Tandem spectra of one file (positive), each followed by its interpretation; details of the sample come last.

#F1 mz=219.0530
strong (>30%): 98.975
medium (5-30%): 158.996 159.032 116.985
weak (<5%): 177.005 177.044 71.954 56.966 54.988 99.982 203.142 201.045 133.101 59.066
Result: Likely metal adduct ion. Estimated probability 0.60. RT = 0.1 min

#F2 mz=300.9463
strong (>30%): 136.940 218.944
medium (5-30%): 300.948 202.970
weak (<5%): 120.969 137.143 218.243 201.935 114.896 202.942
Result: Likely inorganic or metal-containing ion. Estimated probability 0.80. RT = 0.4 min

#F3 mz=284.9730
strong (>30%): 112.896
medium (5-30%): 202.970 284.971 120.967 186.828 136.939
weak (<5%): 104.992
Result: Likely inorganic or metal-containing ion. Estimated probability 0.80. RT = 0.4 min

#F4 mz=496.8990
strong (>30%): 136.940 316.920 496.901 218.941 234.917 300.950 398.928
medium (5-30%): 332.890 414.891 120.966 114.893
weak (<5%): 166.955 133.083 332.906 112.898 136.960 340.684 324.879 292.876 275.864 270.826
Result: Likely inorganic or metal-containing ion. Estimated probability 0.80. RT = 0.4 min

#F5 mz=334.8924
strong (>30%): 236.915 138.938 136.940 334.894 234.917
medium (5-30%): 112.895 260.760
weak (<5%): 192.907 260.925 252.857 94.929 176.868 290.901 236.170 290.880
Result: Likely inorganic or metal-containing ion. Estimated probability 0.80. RT = 0.4 min

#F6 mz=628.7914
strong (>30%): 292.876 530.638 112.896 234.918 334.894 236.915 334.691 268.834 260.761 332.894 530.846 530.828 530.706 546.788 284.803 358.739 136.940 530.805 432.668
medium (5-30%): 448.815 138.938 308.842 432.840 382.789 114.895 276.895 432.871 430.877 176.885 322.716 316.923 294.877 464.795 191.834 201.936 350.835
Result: Likely inorganic or metal-containing ion. This scan alone may not settle the call. Estimated probability 0.78. RT = 0.4 min

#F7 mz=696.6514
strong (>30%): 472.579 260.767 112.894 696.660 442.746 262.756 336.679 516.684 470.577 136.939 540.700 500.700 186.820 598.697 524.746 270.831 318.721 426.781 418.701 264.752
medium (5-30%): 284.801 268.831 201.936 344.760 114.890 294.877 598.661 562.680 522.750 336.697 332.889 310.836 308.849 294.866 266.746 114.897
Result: Likely inorganic or metal-containing ion. Estimated probability 0.65. RT = 0.4 min

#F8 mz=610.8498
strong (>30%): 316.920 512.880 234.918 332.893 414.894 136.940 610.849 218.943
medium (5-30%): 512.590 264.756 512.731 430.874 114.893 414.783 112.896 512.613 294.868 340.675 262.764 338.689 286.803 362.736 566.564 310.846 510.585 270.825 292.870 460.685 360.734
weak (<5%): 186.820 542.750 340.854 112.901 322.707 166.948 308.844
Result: Likely inorganic or metal-containing ion. Estimated probability 0.80. RT = 0.4 min

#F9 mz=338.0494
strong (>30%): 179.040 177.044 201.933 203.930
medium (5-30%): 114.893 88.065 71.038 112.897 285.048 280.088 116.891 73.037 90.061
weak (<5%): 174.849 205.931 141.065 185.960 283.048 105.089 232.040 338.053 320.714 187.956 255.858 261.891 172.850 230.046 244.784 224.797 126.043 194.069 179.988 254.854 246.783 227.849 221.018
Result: Likely inorganic or metal-containing ion. Estimated probability 0.80. RT = 0.4 min

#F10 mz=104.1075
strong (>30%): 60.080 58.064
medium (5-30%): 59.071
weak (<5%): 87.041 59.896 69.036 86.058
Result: Small ions: 60.080 C3H10N+, 58.064 C3H8N+. Tentative formulas, best first: C5H14NO+ 0.23. RT = 0.4 min

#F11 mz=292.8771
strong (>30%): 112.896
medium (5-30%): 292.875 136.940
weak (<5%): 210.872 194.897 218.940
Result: Reads as salt cluster ion (C2H6O6ClPNaK2+). Estimated probability 0.95. RT = 0.4 min

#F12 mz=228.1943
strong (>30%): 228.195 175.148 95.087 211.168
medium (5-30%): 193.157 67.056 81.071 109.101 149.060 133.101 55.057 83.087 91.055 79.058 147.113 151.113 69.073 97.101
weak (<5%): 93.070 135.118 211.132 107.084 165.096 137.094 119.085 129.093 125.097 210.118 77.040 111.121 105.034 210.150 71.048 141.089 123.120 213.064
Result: Ion formula C13H26NO2+; adduct and structure open. RT = 0.1 min

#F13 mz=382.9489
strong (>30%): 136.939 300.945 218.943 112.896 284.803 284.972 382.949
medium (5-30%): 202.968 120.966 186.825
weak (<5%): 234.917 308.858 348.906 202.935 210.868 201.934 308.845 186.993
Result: Likely inorganic or metal-containing ion. Estimated probability 0.80. RT = 0.4 min

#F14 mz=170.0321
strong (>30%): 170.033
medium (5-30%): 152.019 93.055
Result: Best ion formula, uncertain: C4H9KN3O2+. This ion alone may not settle the call. RT = 0.4 min

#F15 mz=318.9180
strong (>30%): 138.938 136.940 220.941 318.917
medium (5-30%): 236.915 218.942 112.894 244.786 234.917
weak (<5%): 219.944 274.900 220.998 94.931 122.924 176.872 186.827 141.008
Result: Likely inorganic or metal-containing ion. Estimated probability 0.80. RT = 0.4 min

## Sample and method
Organism: Mus musculus
Method: positive ion mode
Genotype: db/m control
Health: control
Material: Retina
Project: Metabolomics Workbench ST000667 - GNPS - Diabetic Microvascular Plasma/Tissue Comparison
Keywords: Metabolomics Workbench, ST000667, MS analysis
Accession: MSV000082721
